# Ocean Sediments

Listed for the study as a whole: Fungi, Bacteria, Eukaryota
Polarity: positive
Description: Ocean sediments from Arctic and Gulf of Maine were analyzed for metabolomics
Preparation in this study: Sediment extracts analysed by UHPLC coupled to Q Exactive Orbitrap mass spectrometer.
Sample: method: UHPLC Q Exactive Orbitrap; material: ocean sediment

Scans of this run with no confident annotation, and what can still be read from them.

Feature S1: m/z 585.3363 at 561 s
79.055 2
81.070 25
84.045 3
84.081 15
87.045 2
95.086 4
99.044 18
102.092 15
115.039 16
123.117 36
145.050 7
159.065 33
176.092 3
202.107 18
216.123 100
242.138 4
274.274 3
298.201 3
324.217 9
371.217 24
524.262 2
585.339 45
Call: Tentative composition C29H49N2O10+.
Fragment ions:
  81.070: C6H9+
  84.081: C5H10N+
  95.086: C7H11+
  99.044: C5H7O2+
  102.092: C5H12NO+
  115.039: C5H7O3+
  123.117: C9H15+
  145.050: C6H9O4+
  159.065: C7H11O4+
  202.107: C9H16NO4+
  216.123: C10H18NO4+
  242.138: C12H20NO4+
  371.217: C18H31N2O6+
  585.339: C29H49N2O10+ precursor

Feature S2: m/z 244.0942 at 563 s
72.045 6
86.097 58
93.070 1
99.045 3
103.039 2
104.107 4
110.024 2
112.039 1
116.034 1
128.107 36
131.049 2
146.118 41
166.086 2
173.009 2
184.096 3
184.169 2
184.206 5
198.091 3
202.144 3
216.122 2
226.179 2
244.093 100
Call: Neutral losses: H3PO4 to 146.118. Formula candidates: C7H19NO6P+ 0.80. The first would be C7H18NO6P as [M+H]+. Assuming C7H19NO6P+: main product ions: 146.118 C7H16NO2+, 128.107 C7H14NO+, 104.107 C5H14NO+, 99.045 C5H7O2+, 86.097 C5H12N+, 72.045 C3H6NO+.

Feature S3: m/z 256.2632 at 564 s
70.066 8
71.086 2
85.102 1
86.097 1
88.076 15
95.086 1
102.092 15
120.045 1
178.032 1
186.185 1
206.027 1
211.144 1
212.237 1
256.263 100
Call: Tentatively 4-Dodecylmorpholine, CCCCCCCCCCCCN1CCOCC1 or a related isomer (C16H33NO, [M+H]+). Likely class: Organonitrogen compounds.
Fragment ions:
  70.066: C4H8N+
  71.086: C5H11+
  85.102: C6H13+
  88.076: C4H10NO+
  102.092: C5H12NO+
  186.185: C11H24NO+ (C5H10 lost)
  212.237: C14H30N+ (C2H4O lost)
  256.263: C16H34NO+ precursor
Structure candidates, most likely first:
  4-Dodecylmorpholine, CCCCCCCCCCCCN1CCOCC1 as [M+H]+ 57%
  Lauryldiethanolamine, CCCCCCCCCCCCN(CCO)CCO as [M+H-H2O]+ 13%
  other 30%

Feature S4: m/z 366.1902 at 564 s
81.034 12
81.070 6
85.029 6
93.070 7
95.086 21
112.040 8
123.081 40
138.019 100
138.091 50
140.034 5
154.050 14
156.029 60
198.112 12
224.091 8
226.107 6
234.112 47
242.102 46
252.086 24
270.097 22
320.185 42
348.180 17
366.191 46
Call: Tentatively Harzianic acid, CCCC=CC=CC(O)=C1C(=O)C(CC(O)(C(=O)O)C(C)C)N(C)C1=O or a related isomer (C19H27NO6, [M+H]+).
Fragment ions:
  81.034: C5H5O+
  81.070: C6H9+
  85.029: C4H5O2+
  93.070: C7H9+
  95.086: C7H11+
  112.040: C5H6NO2+
  123.081: C8H11O+
  138.019: C6H4NO3+
  138.091: C8H12NO+
  140.034: C6H6NO3+
  154.050: C7H8NO3+
  156.029: C6H6NO4+
  198.112: C10H16NO3+
  224.091: C11H14NO4+
  226.107: C11H16NO4+
  234.112: C13H16NO3+
  242.102: C11H16NO5+
  252.086: C12H14NO5+
  270.097: C12H16NO6+ (C7H12 lost)
  320.185: C18H26NO4+ (CH2O2 lost)
  348.180: C19H26NO5+ (H2O lost)
  366.191: C19H28NO6+ precursor
Structure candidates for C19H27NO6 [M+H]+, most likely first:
  Harzianic acid, CCCC=CC=CC(O)=C1C(=O)C(CC(O)(C(=O)O)C(C)C)N(C)C1=O 27%
  other 73%

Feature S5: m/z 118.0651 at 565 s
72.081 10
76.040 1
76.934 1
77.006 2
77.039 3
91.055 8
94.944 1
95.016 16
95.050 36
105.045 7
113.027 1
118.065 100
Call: Tentative composition C8H8N+. Possibly formed in the source.

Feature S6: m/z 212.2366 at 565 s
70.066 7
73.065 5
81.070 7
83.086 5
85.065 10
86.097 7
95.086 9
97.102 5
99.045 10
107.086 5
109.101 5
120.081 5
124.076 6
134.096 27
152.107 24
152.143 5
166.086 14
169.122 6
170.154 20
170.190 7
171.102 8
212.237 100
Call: Neutral losses: C3H6 to 170.190. Low-mass fragments fit 170.190 C11H24N+, 97.102 C7H13+, 86.097 C5H12N+, 83.086 C6H11+. Often a marker: 86.097 (leucine or isoleucine immonium); isomers are possible.

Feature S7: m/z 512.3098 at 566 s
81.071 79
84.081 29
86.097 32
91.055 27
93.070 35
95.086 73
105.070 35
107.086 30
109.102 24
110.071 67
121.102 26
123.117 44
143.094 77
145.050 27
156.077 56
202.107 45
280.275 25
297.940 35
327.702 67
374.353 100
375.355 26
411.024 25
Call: Low-mass fragments fit 156.077 C6H10N3O2+, 145.050 C6H9O4+, 123.117 C9H15+, 121.102 C9H13+, 110.071 C5H8N3+, 109.102 C8H13+, 107.086 C8H11+, 105.070 C8H9+, 95.086 C7H11+, 93.070 C7H9+, 91.055 C7H7+, 86.097 C5H12N+, 84.081 C5H10N+, 81.071 C6H9+. Often a marker: 110.071 (histidine immonium), 91.055 (benzyl or tropylium), 86.097 (leucine or isoleucine immonium); isomers are possible.

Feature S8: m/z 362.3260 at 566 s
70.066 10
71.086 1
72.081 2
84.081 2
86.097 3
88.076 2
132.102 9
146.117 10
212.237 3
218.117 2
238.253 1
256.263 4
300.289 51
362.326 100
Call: Tentatively CCCCCCCCCCCCN(CCOCCO)CCOCCO or a related isomer (C20H43NO4, [M+H]+). Likely class: Organonitrogen compounds.
Fragment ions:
  70.066: C4H8N+
  84.081: C5H10N+
  86.097: C5H12N+
  88.076: C4H10NO+
  132.102: C6H14NO2+
  146.117: C7H16NO2+
  212.237: C14H30N+
  256.263: C16H34NO+
  300.289: C18H38NO2+ (C2H6O2 lost)
  362.326: C20H44NO4+ precursor
Structure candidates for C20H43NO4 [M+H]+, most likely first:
  CCCCCCCCCCCCN(CCOCCO)CCOCCO 64%
  other 36%

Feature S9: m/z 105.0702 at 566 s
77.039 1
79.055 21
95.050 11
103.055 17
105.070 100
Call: Ion formula C8H9+; adduct and structure open.

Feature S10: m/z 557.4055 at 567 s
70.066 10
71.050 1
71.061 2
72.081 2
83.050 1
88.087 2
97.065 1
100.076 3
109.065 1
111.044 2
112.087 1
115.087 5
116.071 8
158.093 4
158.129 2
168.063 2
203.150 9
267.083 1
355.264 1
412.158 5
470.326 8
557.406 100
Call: Likely formula C32H52N4O4 ([M+H]+, ion C32H53N4O4+).
Fragment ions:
  70.066: C4H8N+
  71.050: C4H7O+
  71.061: C3H7N2+
  72.081: C4H10N+
  83.050: C5H7O+
  88.087: C3H10N3+
  97.065: C6H9O+
  100.076: C5H10NO+
  109.065: C7H9O+
  111.044: C6H7O2+
  112.087: C5H10N3+
  115.087: C5H11N2O+
  116.071: C5H10NO2+
  158.093: C6H12N3O2+
  158.129: C7H16N3O+
  203.150: C8H19N4O2+
  355.264: C24H35O2+
  557.406: C32H53N4O4+ precursor

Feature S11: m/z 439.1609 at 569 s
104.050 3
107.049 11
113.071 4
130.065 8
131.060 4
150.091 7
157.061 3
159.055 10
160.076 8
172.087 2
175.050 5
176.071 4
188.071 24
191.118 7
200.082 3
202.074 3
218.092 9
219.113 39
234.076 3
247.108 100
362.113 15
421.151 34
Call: Tentatively O-thaxtomin A, CN1C(=O)C(O)(Cc2ccccc2O)N(C)C(=O)C1Cc1c[nH]c2cccc([N+](=O)[O-])c12 or a related isomer (C22H22N4O6, [M+H]+). Likely class: Carboxylic acids and derivatives.
Fragment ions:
  107.049: C7H7O+
  113.071: C5H9N2O+
  130.065: C9H8N+
  150.091: C9H12NO+
  159.055: C9H7N2O+
  160.076: C10H10NO+
  175.050: C9H7N2O2+
  176.071: C10H10NO2+
  188.071: C11H10NO2+
  191.118: C11H15N2O+
  218.092: C11H12N3O2+
  219.113: C12H15N2O2+
  247.108: C13H15N2O3+
  362.113: C20H16N3O4+ (C2H7NO2 lost)
  421.151: C22H21N4O5+ (H2O lost)

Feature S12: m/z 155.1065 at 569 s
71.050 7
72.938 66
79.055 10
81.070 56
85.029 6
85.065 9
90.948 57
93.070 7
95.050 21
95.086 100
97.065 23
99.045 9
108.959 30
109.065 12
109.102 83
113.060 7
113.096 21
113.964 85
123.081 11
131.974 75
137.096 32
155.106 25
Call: Likely formula C9H14O2 ([M+H]+, ion C9H15O2+).
Fragment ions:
  71.050: C4H7O+ (C5H8O lost)
  79.055: C6H7+ (C3H8O2 lost)
  81.070: C6H9+ (C3H6O2 lost)
  85.029: C4H5O2+ (C5H10 lost)
  85.065: C5H9O+ (C4H6O lost)
  93.070: C7H9+ (C2H6O2 lost)
  95.050: C6H7O+ (C3H8O lost)
  95.086: C7H11+ (C2H4O2 lost)
  97.065: C6H9O+ (C3H6O lost)
  99.045: C5H7O2+ (C4H8 lost)
  109.065: C7H9O+ (C2H6O lost)
  109.102: C8H13+ (CH2O2 lost)
  113.060: C6H9O2+ (C3H6 lost)
  113.096: C7H13O+ (C2H2O lost)
  123.081: C8H11O+ (CH4O lost)
  137.096: C9H13O+ (H2O lost)
  155.106: C9H15O2+ precursor
Structure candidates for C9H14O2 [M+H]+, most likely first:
  4-Oxo-2-nonenal, CCCCCC(=O)C=CC=O 10%
  5-pentyl-3H-furan-2-one, CCCCCC1=CCC(=O)O1 10%
  2-propan-2-ylcyclohexane-1,4-dione, CC(C)C1CC(=O)CCC1=O 3%
  other 77%

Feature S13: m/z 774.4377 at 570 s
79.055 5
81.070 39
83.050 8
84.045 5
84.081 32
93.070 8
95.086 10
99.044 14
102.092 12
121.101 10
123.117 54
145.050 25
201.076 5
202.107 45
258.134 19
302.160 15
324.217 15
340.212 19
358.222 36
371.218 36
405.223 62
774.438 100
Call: Low-mass fragments fit 123.117 C9H15+, 121.101 C9H13+, 102.092 C5H12NO+, 99.044 C5H7O2+, 95.086 C7H11+, 93.070 C7H9+, 84.081 C5H10N+, 84.045 C4H6NO+, 83.050 C5H7O+, 81.070 C6H9+, 79.055 C6H7+. Often a marker: 84.081 (lysine or pipecolate immonium); isomers are possible.

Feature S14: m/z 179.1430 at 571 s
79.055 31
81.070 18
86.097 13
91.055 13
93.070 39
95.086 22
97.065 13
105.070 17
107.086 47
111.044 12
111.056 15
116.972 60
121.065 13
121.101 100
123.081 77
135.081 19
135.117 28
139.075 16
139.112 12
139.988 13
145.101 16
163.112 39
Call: Neutral losses: C4H8 to 123.081. Low-mass fragments fit 163.112 C11H15O+, 139.112 C9H15O+, 135.117 C10H15+, 135.081 C9H11O+, 123.081 C8H11O+, 121.101 C9H13+, 121.065 C8H9O+, 107.086 C8H11+, 105.070 C8H9+, 97.065 C6H9O+, 95.086 C7H11+, 93.070 C7H9+, 91.055 C7H7+, 81.070 C6H9+, 79.055 C6H7+.

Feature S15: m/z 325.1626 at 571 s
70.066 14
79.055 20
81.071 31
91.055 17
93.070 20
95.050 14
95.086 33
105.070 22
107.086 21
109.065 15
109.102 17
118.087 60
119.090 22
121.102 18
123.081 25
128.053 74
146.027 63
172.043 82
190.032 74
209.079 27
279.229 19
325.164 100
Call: Low-mass fragments fit 123.081 C8H11O+, 121.102 C9H13+, 118.087 C5H12NO2+, 109.102 C8H13+, 109.065 C7H9O+, 107.086 C8H11+, 105.070 C8H9+, 95.086 C7H11+, 95.050 C6H7O+, 93.070 C7H9+, 91.055 C7H7+, 81.071 C6H9+, 79.055 C6H7+, 70.066 C4H8N+. Often a marker: 91.055 (benzyl or tropylium), 70.066 (proline immonium); isomers are possible.

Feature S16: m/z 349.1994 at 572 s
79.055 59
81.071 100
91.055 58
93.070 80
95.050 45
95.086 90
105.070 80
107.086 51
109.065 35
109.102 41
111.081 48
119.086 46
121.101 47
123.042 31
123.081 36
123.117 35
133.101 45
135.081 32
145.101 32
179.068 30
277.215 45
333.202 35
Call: Low-mass fragments fit 145.101 C11H13+, 135.081 C9H11O+, 133.101 C10H13+, 123.117 C9H15+, 123.081 C8H11O+, 121.101 C9H13+, 119.086 C9H11+, 111.081 C7H11O+, 109.102 C8H13+, 109.065 C7H9O+, 107.086 C8H11+, 105.070 C8H9+, 95.086 C7H11+, 95.050 C6H7O+, 93.070 C7H9+, 91.055 C7H7+, 81.071 C6H9+, 79.055 C6H7+. Often a marker: 91.055 (benzyl or tropylium); isomers are possible.

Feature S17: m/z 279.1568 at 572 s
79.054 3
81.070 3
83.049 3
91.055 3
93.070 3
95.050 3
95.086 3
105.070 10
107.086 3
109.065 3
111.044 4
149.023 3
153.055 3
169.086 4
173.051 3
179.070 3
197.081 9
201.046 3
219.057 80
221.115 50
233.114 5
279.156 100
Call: Likely formula C14H24O4 ([M+Na]+, ion C14H24NaO4+).

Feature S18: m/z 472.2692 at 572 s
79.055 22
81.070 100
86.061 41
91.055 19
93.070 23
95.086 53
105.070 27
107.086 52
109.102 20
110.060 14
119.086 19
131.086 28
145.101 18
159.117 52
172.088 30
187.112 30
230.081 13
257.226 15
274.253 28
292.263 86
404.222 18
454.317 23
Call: Tentative composition C27H38NO6+.
Fragment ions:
  79.055: C6H7+
  81.070: C6H9+
  86.061: C4H8NO+
  91.055: C7H7+
  93.070: C7H9+
  95.086: C7H11+
  105.070: C8H9+
  107.086: C8H11+
  109.102: C8H13+
  110.060: C6H8NO+
  119.086: C9H11+
  131.086: C10H11+
  145.101: C11H13+
  159.117: C12H15+
  172.088: C12H12O+•
  187.112: C13H15O+
  230.081: C13H12NO3+
  257.226: C19H29+
  274.253: C19H32N+
  292.263: C19H34NO+
  404.222: C26H30NO3+ (CH8O3 lost)

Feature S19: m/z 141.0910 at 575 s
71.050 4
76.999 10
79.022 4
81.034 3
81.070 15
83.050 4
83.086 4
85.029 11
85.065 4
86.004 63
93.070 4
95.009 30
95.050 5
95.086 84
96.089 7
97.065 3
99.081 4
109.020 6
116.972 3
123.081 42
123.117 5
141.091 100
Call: Likely formula C8H12O2 ([M+H]+, ion C8H13O2+).
Fragment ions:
  71.050: C4H7O+ (C4H6O lost)
  81.070: C6H9+ (C2H4O2 lost)
  83.050: C5H7O+ (C3H6O lost)
  83.086: C6H11+ (C2H2O2 lost)
  85.029: C4H5O2+ (C4H8 lost)
  85.065: C5H9O+ (C3H4O lost)
  93.070: C7H9+ (CH4O2 lost)
  95.050: C6H7O+ (C2H6O lost)
  95.086: C7H11+ (CH2O2 lost)
  99.081: C6H11O+ (C2H2O lost)
  123.081: C8H11O+ (H2O lost)
  141.091: C8H13O2+ precursor

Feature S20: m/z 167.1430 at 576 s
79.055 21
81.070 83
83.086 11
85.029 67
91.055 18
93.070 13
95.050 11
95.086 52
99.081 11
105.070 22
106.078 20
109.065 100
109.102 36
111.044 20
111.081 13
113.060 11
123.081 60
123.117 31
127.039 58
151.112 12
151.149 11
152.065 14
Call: Likely formula C11H18O ([M+H]+, ion C11H19O+).
Fragment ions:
  79.055: C6H7+ (C5H12O lost)
  81.070: C6H9+ (C5H10O lost)
  83.086: C6H11+ (C5H8O lost)
  91.055: C7H7+ (C4H12O lost)
  93.070: C7H9+ (C4H10O lost)
  95.050: C6H7O+ (C5H12 lost)
  95.086: C7H11+ (C4H8O lost)
  99.081: C6H11O+ (C5H8 lost)
  105.070: C8H9+ (C3H10O lost)
  106.078: C8H10+•
  109.065: C7H9O+ (C4H10 lost)
  109.102: C8H13+ (C3H6O lost)
  111.081: C7H11O+ (C4H8 lost)
  123.081: C8H11O+ (C3H8 lost)
  123.117: C9H15+ (C2H4O lost)
  151.112: C10H15O+ (CH4 lost)
Structure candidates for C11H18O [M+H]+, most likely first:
  2-(4-methylcyclohex-3-en-1-yl)but-3-en-2-ol, C=CC(C)(O)C1CC=C(C)CC1 7%
  3-[(1S)-4-methylcyclohex-3-en-1-yl]but-2-en-1-ol, CC1=CCC(C(C)=CCO)CC1 4%
  Nopol, CC1(C)C2CC=C(CCO)C1C2 4%
  other 85%

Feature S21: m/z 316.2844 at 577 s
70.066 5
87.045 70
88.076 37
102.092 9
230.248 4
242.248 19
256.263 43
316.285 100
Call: Tentatively 2-[dodecyl(2-hydroxyethyl)amino]ethyl acetate, CCCCCCCCCCCCN(CCO)CCOC(C)=O or a related isomer (C18H37NO3, [M+H]+).
Fragment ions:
  70.066: C4H8N+
  87.045: C4H7O2+
  88.076: C4H10NO+
  102.092: C5H12NO+
  230.248: C14H32NO+ (C4H6O2 lost)
  242.248: C15H32NO+ (C3H6O2 lost)
  256.263: C16H34NO+ (C2H4O2 lost)
  316.285: C18H38NO3+ precursor
Structure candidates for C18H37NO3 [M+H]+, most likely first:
  2-[dodecyl(2-hydroxyethyl)amino]ethyl acetate, CCCCCCCCCCCCN(CCO)CCOC(C)=O 57%
  other 43%

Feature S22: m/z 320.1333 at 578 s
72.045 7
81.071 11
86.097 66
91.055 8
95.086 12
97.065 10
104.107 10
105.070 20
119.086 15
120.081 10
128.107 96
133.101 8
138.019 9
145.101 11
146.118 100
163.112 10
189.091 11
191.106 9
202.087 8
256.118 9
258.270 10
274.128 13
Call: Tentative composition C13H22NO8+.
Fragment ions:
  72.045: C3H6NO+
  81.071: C6H9+
  86.097: C5H12N+
  91.055: C7H7+
  95.086: C7H11+
  97.065: C6H9O+
  104.107: C5H14NO+
  105.070: C8H9+
  119.086: C9H11+
  120.081: C8H10N+
  128.107: C7H14NO+
  133.101: C10H13+
  138.019: C6H4NO3+
  145.101: C11H13+
  146.118: C7H16NO2+
  163.112: C11H15O+
  189.091: C12H13O2+
  191.106: C12H15O2+
  202.087: C12H12NO2+
  256.118: C12H18NO5+ (CH2O2 + H2O lost)
